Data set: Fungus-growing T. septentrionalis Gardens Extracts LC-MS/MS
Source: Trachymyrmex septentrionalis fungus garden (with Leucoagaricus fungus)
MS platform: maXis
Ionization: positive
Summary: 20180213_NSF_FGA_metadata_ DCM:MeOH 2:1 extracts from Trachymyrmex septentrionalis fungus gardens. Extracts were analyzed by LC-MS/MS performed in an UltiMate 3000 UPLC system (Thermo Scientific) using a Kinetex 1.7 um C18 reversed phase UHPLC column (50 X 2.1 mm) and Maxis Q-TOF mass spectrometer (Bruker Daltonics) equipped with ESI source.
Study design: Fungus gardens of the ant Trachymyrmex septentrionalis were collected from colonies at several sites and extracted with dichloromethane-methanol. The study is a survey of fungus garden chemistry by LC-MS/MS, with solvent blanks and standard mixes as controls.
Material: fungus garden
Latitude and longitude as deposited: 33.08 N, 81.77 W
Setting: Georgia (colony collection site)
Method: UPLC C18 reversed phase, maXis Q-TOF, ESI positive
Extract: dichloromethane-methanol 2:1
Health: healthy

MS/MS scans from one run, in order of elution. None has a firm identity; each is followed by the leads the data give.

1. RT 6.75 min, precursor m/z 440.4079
TALL (>30%): 283.2642 [C18H35O2+]	340.3195 [C21H42NO2+]. MEDIUM (5-30%): 107.0842	136.9219	158.9685	222.8888	239.2342	280.1364	284.2699	300.2943	342.3218	359.0635	413.1513	440.4100 [C27H54NO3+ precursor].
-> Likely formula C27H53NO3 ([M+H]+, ion C27H54NO3+). This scan alone may not settle the call. (p = 0.80).
Structure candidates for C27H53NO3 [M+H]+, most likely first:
  CCCCCCCCCCCCCCCC(=O)OCCN1C(C)(C)CC(O)CC1(C)C (in silico): 0.18
  none of these: 0.82

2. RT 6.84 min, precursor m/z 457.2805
TALL (>30%): 133.0636	135.0793 [C9H11O+]	165.0361 [C9H9OS+]	277.1613 [C17H25OS+]	295.1843. MEDIUM (5-30%): 121.0606	134.0724 [C9H10O+•]	136.0839	152.0751	167.0531 [C9H11OS+]	179.0525 [C10H11OS+]	229.1510	278.1643	296.1918.
-> Likely formula C25H44O3S2 ([M+H]+, ion C25H45O3S2+). This scan alone may not settle the call. (p = 0.76)

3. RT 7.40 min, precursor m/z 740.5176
TALL (>30%): 599.4971	600.4991 [C38H66NO4+]	603.5351 [C39H71O4+]. MEDIUM (5-30%): 130.0627	153.1270 [C10H17O+]	232.0683	263.2334	264.2293	306.2702	337.2704	441.2239	460.1190	601.5207 [C39H69O4+]	737.4771.
-> Tentative composition C41H75NO8P+. (p = 0.62)

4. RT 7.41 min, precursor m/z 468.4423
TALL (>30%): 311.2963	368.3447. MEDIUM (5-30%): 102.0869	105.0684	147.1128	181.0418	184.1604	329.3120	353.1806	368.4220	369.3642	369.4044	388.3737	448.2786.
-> Tentative composition C29H58NO3+. This scan alone may not settle the call.

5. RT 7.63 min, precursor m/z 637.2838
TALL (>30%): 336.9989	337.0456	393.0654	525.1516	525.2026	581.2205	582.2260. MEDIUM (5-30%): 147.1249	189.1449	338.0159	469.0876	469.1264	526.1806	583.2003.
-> Mass differences fit C4H8 to 581.2205. Low-mass fragments fit 147.1249 C5H15N4O+.

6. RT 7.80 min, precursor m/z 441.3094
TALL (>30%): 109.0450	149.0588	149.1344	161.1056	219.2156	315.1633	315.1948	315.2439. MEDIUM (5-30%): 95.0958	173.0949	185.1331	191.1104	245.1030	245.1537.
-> Not annotated.

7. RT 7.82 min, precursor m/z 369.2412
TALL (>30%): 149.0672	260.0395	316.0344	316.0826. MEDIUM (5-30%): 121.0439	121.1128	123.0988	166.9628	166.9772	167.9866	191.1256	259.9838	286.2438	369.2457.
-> Tentative composition C22H34NaO3+. Another ion of the same compound would help confirm this. Much of the strong signal is not assigned to this ion.

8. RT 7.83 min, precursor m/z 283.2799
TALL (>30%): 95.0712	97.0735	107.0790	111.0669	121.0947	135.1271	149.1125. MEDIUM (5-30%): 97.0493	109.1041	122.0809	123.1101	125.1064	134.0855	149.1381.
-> No confident match or formula.

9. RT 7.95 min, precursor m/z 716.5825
TALL (>30%): 575.4170 [C34H57NO6+•]	575.5103	575.5514 [C42H71+]	576.5401 [C37H70NO3+]. MEDIUM (5-30%): 184.0931	239.2090	239.2489	263.2507	306.2409	313.2994	576.4398 [C35H60O6+•]	576.4809	577.5211 [C37H69O4+]	577.5792.
-> Tentative composition C44H78NO6+. (p = 0.60)

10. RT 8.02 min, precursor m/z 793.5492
TALL (>30%): 184.0733 [C5H15NO4P+]. MEDIUM (5-30%): 116.0619	147.1118 [C6H15N2O2+]	185.0935	333.1571	527.3081	600.3870	621.4387	621.4998	746.5070 [C43H73NO7P+ (CH5NO lost)]	782.4731	782.5395	782.6258	783.5306.
-> Tentative composition C44H78N2O8P+. (p = 0.58)

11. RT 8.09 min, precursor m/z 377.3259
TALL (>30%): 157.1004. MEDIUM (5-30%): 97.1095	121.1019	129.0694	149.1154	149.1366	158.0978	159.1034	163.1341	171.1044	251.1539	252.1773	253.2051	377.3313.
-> Candidate ion formulas, none certain: C21H45O5+, score 0.12. Low-mass fragments fit 158.0978 C11H12N+, 121.1019 C9H13+.

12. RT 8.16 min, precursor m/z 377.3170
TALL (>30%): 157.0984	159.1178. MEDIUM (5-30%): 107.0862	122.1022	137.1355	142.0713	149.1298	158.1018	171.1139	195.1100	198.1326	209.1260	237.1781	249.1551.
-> Candidate ion formulas, none certain: C23H41N2O2+, score 0.31. Low-mass fragments fit 159.1178 C12H15+, 107.0862 C8H11+.

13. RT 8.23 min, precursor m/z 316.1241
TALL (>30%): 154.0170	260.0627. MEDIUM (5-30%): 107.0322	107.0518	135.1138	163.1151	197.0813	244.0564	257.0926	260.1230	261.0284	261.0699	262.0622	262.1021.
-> Candidate ion formulas, none certain: C14H23ClN3OS+, score 0.10. Mass differences fit C4H8 to 260.0627.

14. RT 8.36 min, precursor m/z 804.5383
TALL (>30%): 146.9851 [C4H4O4P+]	621.5055	745.5027 [C40H74O10P+ (C2H5NO lost)]. MEDIUM (5-30%): 153.0808	184.0691	263.2449	283.9994	465.2323	599.5121	622.4877	622.5214	623.5049	746.4951 [C39H73NO10P+ (C3H6O lost)]	747.5118 [C40H76O10P+ (C2H3NO lost)].
-> Tentative composition C42H79NO11P+. (p = 0.58)

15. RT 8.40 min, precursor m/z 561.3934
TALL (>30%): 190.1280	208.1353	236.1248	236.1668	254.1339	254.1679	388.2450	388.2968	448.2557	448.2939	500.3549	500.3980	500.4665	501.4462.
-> Tentative composition C31H55NNaO6+. What was isolated is the M+1 isotope of that ion.

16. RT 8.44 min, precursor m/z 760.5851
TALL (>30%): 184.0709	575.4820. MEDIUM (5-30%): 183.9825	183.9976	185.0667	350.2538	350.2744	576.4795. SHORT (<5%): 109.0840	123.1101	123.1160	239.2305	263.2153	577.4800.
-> Ion formula C42H83NO8P+; adduct and structure open.

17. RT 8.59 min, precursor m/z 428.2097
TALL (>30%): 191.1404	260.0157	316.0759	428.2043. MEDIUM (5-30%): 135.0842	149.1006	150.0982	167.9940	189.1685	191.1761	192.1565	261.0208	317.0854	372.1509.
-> Tentative composition C25H34NOS2+. This scan alone may not settle the call. Much of the strong signal is not assigned to this ion.

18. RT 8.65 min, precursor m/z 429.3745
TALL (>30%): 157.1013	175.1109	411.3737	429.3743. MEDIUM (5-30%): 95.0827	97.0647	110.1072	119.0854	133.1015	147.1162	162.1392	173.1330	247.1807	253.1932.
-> Tentative composition C29H49O2+.

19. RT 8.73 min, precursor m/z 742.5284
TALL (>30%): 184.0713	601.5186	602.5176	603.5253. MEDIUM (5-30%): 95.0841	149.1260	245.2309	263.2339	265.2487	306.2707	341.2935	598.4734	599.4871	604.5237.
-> Unassigned.

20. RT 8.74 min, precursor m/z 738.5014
TALL (>30%): 597.4364	597.4979 [C36H70O4P+]	598.4986 [C35H69NO4P+]. MEDIUM (5-30%): 95.0728	95.0889	109.0930	164.0066	263.2259 [C17H29NO+•]	597.3574 [C32H54O8P+]	598.3990 [C33H59O7P+•]	598.4301	599.4749	601.5255	736.5385.
-> Tentative composition C41H73NO8P+. (p = 0.58)

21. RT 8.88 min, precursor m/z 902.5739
TALL (>30%): 599.5017 [C39H67O4+]	600.5049. MEDIUM (5-30%): 188.0988	220.0439	305.9850 [C5H9NO12P+]	601.5205 [C39H69O4+]. SHORT (<5%): 245.2261	263.2351 [C18H31O+]	286.0551	304.0790	306.9518	866.5394	900.6307	902.5747 [C47H85NO13P+ precursor].
-> A weak lead: PI 38:5, C47H81O13P, [M+NH4]+. (p = 0.65)

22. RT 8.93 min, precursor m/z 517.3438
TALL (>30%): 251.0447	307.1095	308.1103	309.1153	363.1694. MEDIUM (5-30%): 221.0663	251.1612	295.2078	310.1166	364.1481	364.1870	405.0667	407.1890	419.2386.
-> Ion formula C31H50O4P+; adduct and structure open. This scan alone may not settle the call.

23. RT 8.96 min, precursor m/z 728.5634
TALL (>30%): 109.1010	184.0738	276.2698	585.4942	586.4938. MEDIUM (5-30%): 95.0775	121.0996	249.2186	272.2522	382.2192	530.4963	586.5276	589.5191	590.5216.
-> Low-mass fragments fit 109.1010 C8H13+.

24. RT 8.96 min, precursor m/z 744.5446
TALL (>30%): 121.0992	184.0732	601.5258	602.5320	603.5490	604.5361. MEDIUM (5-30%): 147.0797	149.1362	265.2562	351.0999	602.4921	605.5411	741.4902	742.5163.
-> Unassigned.

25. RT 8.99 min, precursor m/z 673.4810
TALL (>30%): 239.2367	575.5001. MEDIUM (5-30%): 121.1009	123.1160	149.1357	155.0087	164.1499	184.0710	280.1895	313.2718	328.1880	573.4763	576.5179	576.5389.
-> Likely formula C37H69O8P ([M+H]+, ion C37H70O8P+).

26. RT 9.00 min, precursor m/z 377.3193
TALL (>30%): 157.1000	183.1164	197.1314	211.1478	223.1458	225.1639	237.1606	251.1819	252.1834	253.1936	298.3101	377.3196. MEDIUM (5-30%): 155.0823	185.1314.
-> Tentative composition C28H41+. This scan alone may not settle the call.

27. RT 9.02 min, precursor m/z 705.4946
TALL (>30%): 184.0751 [C12H10NO+]	579.3624. MEDIUM (5-30%): 135.0793 [C9H11O+]	144.0774	179.0766	282.2939	327.0812	453.2259 [C23H36NO6P+•]	454.2128	482.2925	580.3746 [C32H55NO6P+]	595.3561	702.5240	705.4922 [C40H70N2O6P+ precursor].
-> A weak lead: SM 35:7;O2, C40H69N2O6P, [M+H]+. (p = 0.58)

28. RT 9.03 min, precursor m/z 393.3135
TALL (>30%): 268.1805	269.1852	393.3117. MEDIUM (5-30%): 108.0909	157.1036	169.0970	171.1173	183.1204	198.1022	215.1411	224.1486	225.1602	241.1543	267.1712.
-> Low-mass fragments fit 171.1173 C13H15+.

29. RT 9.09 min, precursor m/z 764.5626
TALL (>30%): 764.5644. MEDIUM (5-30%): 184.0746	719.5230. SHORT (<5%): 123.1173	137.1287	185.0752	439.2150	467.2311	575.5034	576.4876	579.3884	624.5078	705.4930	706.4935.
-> Mass differences fit C3H9N to 705.4930. Low-mass fragments fit 123.1173 C9H15+.
